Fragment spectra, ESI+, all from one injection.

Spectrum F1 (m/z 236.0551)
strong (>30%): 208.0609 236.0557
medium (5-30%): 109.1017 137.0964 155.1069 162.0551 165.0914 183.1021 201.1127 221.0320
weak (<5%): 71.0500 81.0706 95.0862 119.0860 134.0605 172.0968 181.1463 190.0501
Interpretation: Ion C11H10NO5+, likely [M+H]+ of C11H9NO5; structure open. This scan alone may not settle the call. Confidence 0.90. tR 10.2 min.
Peaks: 162.0551 = C9H8NO2+ loss of C2H2O3; 208.0609 = C10H10NO4+ loss of CO; 236.0557 = C11H10NO5+ precursor

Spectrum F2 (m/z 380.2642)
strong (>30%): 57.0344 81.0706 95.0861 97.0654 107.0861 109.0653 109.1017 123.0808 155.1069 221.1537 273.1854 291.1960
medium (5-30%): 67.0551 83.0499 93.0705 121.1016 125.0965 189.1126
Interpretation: Tentative composition C18H38NO7+. Confidence 0.78. tR 10.2 min.
Peaks: 57.0344 = C3H5O+; 67.0551 = C5H7+; 81.0706 = C6H9+; 83.0499 = C5H7O+; 93.0705 = C7H9+; 95.0861 = C7H11+; 97.0654 = C6H9O+; 107.0861 = C8H11+; 109.0653 = C7H9O+; 109.1017 = C8H13+; 121.1016 = C9H13+; 123.0808 = C8H11O+; 125.0965 = C8H13O+; 155.1069 = C9H15O2+; 189.1126 = C9H17O4+; 291.1960 = C18H27O3+ loss of H11NO4

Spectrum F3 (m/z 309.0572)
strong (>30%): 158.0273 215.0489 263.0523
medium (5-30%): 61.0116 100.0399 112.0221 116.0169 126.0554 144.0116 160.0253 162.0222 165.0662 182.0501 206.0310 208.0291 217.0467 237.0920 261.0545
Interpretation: Precursor loses CH2O2 to 263.0523. Formula candidates: C10H17N2O5S2+ (96% of fragment height). Top candidate: [M+H]+ of C10H16N2O5S2. Assuming C10H17N2O5S2+: main product ions: 263.0523 C9H15N2O3S2+, 261.0545 C9H13N2O5S+, 237.0920 C8H17N2O4S+, 217.0467 C8H13N2OS2+, 215.0489 C8H11N2O3S+, 208.0291 C6H10NO5S+, 206.0310 C7H12NO2S2+, 165.0662 C8H9N2O2+, 162.0222 C5H8NO3S+, 158.0273 C6H8NO2S+, 144.0116 C5H6NO2S+, 126.0554 C6H8NO2+, 116.0169 C4H6NOS+, 112.0221 C5H6NS+, 100.0399 C4H6NO2+, 61.0116 C2H5S+. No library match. tR 10.0 min.

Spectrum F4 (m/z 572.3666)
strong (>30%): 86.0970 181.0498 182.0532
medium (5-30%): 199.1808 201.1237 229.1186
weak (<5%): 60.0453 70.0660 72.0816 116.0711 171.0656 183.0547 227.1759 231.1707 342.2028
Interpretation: Composition C27H50N5O8+; not identified further. This scan alone may not settle the call. Confidence 0.90. tR 10.0 min.
Peaks: 86.0970 = C5H12N+; 181.0498 = C9H9O4+; 199.1808 = C11H23N2O+; 201.1237 = C9H17N2O3+; 229.1186 = C10H17N2O4+

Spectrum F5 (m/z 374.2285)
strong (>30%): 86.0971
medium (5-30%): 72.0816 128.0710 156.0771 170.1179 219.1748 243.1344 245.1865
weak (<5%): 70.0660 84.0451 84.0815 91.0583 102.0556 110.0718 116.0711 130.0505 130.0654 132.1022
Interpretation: Tentatively CC(C)CC(NC(=O)C(CC(C)C)NC(=O)CCC(N)C(=O)O)C(=O)O or a related isomer (C17H31N3O6, [M+H]+). Class: Carboxylic acids and derivatives. Confidence 0.50. tR 10.0 min.
Chance of each structure for C17H31N3O6 [M+H]+: CC(C)CC(NC(=O)C(CC(C)C)NC(=O)CCC(N)C(=O)O)C(=O)O: 0.41; CCCCC(NC(=O)C(CC(C)C)NC(=O)CCC(N)C(=O)O)C(=O)O: 0.04; something else: 0.55
Peaks: 72.0816 = C4H10N+; 84.0815 = C5H10N+; 86.0971 = C5H12N+; 116.0711 = C5H10NO2+; 128.0710 = C6H10NO2+; 132.1022 = C6H14NO2+; 156.0771 = C6H10N3O2+; 170.1179 = C9H16NO2+; 219.1748 = C15H23O+; 243.1344 = C11H19N2O4+; 245.1865 = C12H25N2O3+

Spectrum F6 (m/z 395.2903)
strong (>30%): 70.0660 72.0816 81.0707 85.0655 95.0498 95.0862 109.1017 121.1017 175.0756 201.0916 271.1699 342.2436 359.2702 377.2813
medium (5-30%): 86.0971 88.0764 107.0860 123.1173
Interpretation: Tentative composition C22H39N2O4+. This scan alone may not settle the call. Confidence 0.71. tR 10.1 min.
Peaks: 70.0660 = C4H8N+; 72.0816 = C4H10N+; 81.0707 = C6H9+; 85.0655 = C5H9O+; 86.0971 = C5H12N+; 88.0764 = C4H10NO+; 95.0498 = C6H7O+; 95.0862 = C7H11+; 107.0860 = C8H11+; 109.1017 = C8H13+; 121.1017 = C9H13+; 123.1173 = C9H15+; 175.0756 = C11H11O2+; 201.0916 = C13H13O2+; 342.2436 = C22H32NO2+ loss of 2 H2O + NH3; 359.2702 = C22H35N2O2+ loss of 2 H2O; 377.2813 = C22H37N2O3+ loss of H2O

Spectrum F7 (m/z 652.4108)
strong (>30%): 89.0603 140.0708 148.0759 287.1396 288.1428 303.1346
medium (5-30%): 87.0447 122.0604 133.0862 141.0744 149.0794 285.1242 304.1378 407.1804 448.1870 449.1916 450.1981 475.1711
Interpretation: Tentative composition C28H62NO15+. This ion alone may not settle the call. Confidence 0.85. tR 10.1 min.
Peaks: 87.0447 = C4H7O2+; 89.0603 = C4H9O2+; 133.0862 = C6H13O3+

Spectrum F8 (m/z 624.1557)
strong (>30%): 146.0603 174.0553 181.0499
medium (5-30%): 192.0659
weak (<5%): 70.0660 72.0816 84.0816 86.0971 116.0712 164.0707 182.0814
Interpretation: Formula candidates: C27H30NO16+ (100% of fragment height). Assuming C27H30NO16+: main product ions: 192.0659 C10H10NO3+, 181.0499 C9H9O4+, 174.0553 C10H8NO2+. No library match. tR 10.1 min.

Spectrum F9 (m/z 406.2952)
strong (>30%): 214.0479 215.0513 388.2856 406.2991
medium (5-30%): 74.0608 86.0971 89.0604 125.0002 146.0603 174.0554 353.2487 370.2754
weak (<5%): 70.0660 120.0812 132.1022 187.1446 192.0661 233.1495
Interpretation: Tentative composition C24H40NO4+. tR 10.1 min.

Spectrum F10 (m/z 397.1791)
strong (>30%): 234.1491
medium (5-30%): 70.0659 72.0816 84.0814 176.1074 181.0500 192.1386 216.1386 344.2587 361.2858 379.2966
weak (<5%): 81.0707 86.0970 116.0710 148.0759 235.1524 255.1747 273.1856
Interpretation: Fragments with one fitting formula: 84.0814 C5H10N+, 72.0816 C4H10N+, 70.0659 C4H8N+. Formula candidates: C19H29N2O5S+ (77% of fragment height). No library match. tR 10.0 min.

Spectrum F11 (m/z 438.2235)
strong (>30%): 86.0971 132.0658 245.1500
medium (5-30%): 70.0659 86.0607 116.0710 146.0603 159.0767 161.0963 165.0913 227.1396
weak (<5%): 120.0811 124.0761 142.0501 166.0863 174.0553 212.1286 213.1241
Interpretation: Fragments with one fitting formula: 159.0767 C6H11N2O3+, 132.0658 C5H10NO3+, 116.0710 C5H10NO2+, 86.0971 C5H12N+, 86.0607 C4H8NO+, 70.0659 C4H8N+. Commonly read as 86.0971 (leucine or isoleucine immonium), though other structures fit. Formula candidates: C21H32N3O7+ (100% of fragment height). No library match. tR 10.1 min.

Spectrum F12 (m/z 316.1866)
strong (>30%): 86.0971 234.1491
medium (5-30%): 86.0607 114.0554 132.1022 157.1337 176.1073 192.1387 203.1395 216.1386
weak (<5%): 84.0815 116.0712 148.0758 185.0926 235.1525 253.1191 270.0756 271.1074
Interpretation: Tentative composition C14H26N3O5+. This ion alone may not settle the call. tR 10.0 min.

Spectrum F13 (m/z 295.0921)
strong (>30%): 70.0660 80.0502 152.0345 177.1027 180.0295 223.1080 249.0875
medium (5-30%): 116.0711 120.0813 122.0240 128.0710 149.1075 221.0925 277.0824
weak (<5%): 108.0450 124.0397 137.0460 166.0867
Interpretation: Ion C13H15N2O6+, likely [M+H]+ of C13H14N2O6; structure open. Class: Carboxylic acids and derivatives. Confidence 0.78. tR 10.1 min.
Peaks: 70.0660 = C4H8N+; 80.0502 = C5H6N+; 116.0711 = C5H10NO2+; 120.0813 = C8H10N+; 122.0240 = C6H4NO2+; 128.0710 = C6H10NO2+; 137.0460 = C4H9O5+; 149.1075 = C9H13N2+; 152.0345 = C7H6NO3+; 166.0867 = C9H12NO2+; 177.1027 = C10H13N2O+; 180.0295 = C8H6NO4+; 221.0925 = C11H13N2O3+ loss of C2H2O3; 223.1080 = C11H15N2O3+ loss of C2O3; 249.0875 = C12H13N2O4+ loss of CH2O2; 277.0824 = C13H13N2O5+ loss of H2O

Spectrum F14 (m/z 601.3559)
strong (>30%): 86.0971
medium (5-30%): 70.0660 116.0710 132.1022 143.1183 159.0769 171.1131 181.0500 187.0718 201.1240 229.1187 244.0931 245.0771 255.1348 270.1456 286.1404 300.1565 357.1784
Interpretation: Ion C27H49N6O9+, likely [M+H]+ of C27H48N6O9; structure open. Confidence 0.75. tR 10.0 min.
Peaks: 70.0660 = C4H8N+; 86.0971 = C5H12N+; 116.0710 = C5H10NO2+; 132.1022 = C6H14NO2+; 143.1183 = C7H15N2O+; 159.0769 = C6H11N2O3+; 171.1131 = C8H15N2O2+; 181.0500 = C9H9O4+; 187.0718 = C7H11N2O4+; 201.1240 = C9H17N2O3+; 229.1187 = C10H17N2O4+; 244.0931 = C9H14N3O5+; 245.0771 = C9H13N2O6+; 255.1348 = C12H19N2O4+; 270.1456 = C12H20N3O4+; 286.1404 = C12H20N3O5+; 300.1565 = C13H22N3O5+; 357.1784 = C15H25N4O6+

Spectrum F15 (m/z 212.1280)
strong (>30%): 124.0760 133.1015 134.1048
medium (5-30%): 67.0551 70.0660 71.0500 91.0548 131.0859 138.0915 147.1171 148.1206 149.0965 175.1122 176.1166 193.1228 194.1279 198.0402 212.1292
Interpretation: Tentative composition C11H18NO3+. Confidence 0.76. tR 10.2 min.
Peaks: 67.0551 = C5H7+; 70.0660 = C4H8N+; 71.0500 = C4H7O+; 91.0548 = C7H7+; 124.0760 = C7H10NO+ loss of C4H8O2; 131.0859 = C10H11+ loss of CH7NO3; 133.1015 = C10H13+ loss of CH5NO3; 138.0915 = C8H12NO+ loss of C3H6O2; 149.0965 = C10H13O+ loss of CH5NO2; 212.1292 = C11H18NO3+ precursor

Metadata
Species: Mus musculus
Mass spectrometer: Q-Exactive
Study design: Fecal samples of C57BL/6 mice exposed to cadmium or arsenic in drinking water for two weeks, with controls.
Time: 2 weeks exposure
Strain: C57BL/6
Medium: drinking water
Method: nanoLC Q-Exactive positive DDA
Material: feces
Study: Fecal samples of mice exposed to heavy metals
